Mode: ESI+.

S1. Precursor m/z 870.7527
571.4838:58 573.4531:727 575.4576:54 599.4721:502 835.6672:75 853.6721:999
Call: Composition C55H100NO6+; not identified further. This scan alone may not settle the call. RT 26.7 min.

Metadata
Organism: Homo sapiens
Mass spectrometer: LTQ Velos ETD
Preparation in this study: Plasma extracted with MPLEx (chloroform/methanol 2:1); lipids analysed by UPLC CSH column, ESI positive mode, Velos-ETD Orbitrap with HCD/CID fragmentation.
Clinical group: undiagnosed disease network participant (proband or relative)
Method: LC-MS/MS lipidomics, positive mode
Material: blood plasma
Title: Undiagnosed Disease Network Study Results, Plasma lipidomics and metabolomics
